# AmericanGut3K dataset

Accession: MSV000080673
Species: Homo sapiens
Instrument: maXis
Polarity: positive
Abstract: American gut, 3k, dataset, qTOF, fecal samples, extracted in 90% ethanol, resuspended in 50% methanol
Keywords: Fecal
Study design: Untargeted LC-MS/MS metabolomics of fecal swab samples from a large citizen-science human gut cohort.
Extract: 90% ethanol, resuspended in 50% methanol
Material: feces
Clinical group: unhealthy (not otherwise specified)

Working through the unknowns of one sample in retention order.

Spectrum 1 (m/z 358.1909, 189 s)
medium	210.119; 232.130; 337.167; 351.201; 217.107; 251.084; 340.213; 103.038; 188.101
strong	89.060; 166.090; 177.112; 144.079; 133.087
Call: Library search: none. Formula: undetermined. Fragments with one fitting formula: 89.060 C4H9O2+.

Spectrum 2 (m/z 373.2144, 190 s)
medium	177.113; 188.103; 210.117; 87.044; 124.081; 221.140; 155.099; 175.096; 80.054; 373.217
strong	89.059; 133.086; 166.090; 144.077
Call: Probably not a sample metabolite as such: magnesium adduct ion, MgC11H33N4O8+.

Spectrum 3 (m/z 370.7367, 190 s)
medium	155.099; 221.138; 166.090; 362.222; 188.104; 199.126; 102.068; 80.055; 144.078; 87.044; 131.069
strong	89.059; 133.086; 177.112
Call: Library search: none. Formula: undetermined. Fragments with one fitting formula: 133.086 C6H13O3+, 87.044 C4H7O2+.

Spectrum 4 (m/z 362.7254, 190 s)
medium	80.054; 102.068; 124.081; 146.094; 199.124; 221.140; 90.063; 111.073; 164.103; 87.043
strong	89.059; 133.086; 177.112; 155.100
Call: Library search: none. Formula: undetermined. Fragments with one fitting formula: 133.086 C6H13O3+, 89.059 C4H9O2+.

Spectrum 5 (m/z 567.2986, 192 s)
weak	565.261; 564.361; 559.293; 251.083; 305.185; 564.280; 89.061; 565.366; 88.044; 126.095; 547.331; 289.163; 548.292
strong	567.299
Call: Composition C24H48NaO13+; not identified further. Another ion of the same compound would help confirm this.

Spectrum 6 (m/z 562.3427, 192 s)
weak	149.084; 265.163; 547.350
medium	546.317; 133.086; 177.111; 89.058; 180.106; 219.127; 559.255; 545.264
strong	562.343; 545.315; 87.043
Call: Best ion formula, uncertain: C24H52NO13+.
Annotated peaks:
m/z 562.343 C24H52NO13+ (precursor)
m/z 545.315 C24H49O13+
m/z 265.163 C12H25O6+
m/z 149.084 C9H11NO+•
m/z 133.086 C6H13O3+
m/z 87.043 C4H7O2+

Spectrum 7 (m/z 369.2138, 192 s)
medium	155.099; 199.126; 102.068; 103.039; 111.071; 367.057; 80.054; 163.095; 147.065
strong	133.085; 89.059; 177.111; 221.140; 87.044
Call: Probably not a sample metabolite as such: magnesium adduct ion, MgC15H36NO5Cl+.

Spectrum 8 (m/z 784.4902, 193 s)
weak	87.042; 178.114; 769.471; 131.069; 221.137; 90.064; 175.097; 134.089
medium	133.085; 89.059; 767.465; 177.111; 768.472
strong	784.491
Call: [M+NH4]+ of C34H70O18, probably HO-PEG17-OH, OCCOCCOCCOCCOCCOCCOCCOCCOCCOCCOCCOCCOCCOCCOCCOCCOCCO. Class: Organooxygen compounds.
Annotated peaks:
m/z 784.491 C34H74NO18+ (precursor)
m/z 767.465 C34H71O18+
m/z 221.137 C10H21O5+ (*CCOCCOCCOCCOCCO)
m/z 177.111 C8H17O4+ (*CCOCCOCCOCCO)
m/z 175.097 C8H15O4+
m/z 133.085 C6H13O3+ (*CCOCCOCCO)
m/z 89.059 C4H9O2+ (*CCOCCO)
Candidates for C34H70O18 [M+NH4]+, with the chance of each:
HO-PEG17-OH, OCCOCCOCCOCCOCCOCCOCCOCCOCCOCCOCCOCCOCCOCCOCCOCCOCCO 80%
not listed 20%

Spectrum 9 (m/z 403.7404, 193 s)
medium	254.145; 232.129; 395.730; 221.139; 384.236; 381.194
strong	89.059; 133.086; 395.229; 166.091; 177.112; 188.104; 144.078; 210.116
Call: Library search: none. Formula: undetermined. Fragments with one fitting formula: 133.086 C6H13O3+, 89.059 C4H9O2+.

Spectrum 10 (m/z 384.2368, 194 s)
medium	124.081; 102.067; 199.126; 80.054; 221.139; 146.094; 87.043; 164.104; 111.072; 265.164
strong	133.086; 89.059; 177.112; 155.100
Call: Best ion formula, uncertain: C20H34NO6+. This scan alone may not settle the call.
Annotated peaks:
m/z 265.164 C12H25O6+
m/z 221.139 C10H21O5+
m/z 177.112 C8H17O4+
m/z 133.086 C6H13O3+
m/z 89.059 C4H9O2+
m/z 87.043 C4H7O2+

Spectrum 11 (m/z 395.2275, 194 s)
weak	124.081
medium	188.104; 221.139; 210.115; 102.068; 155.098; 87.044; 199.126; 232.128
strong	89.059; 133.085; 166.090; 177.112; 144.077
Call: Best ion formula, uncertain: C18H35O9+. Another ion of the same compound would help confirm this.
Annotated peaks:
m/z 177.112 C8H17O4+
m/z 133.085 C6H13O3+
m/z 89.059 C4H9O2+
m/z 87.044 C4H7O2+

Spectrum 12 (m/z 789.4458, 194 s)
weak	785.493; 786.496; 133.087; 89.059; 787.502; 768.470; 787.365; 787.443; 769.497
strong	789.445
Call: Composition C34H70NaO18+; not identified further. Another ion of the same compound would help confirm this.

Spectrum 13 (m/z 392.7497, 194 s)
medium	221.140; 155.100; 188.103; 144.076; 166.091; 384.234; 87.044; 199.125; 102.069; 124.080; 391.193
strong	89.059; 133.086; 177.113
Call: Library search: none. Formula: undetermined. Fragments with one fitting formula: 89.059 C4H9O2+, 87.044 C4H7O2+.

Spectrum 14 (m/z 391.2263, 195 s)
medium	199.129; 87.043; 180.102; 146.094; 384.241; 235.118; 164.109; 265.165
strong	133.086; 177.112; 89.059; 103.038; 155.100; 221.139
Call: Probably not a sample metabolite as such: magnesium adduct ion, MgC14H36N2O7Na+.

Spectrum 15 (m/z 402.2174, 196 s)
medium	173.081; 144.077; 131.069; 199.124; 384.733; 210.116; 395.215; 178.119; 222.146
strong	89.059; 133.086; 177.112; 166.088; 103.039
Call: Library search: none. Formula: undetermined. Fragments with one fitting formula: 173.081 C8H13O4+, 144.077 C5H10N3O2+, 133.086 C6H13O3+, 103.039 C4H7O3+, 89.059 C4H9O2+.
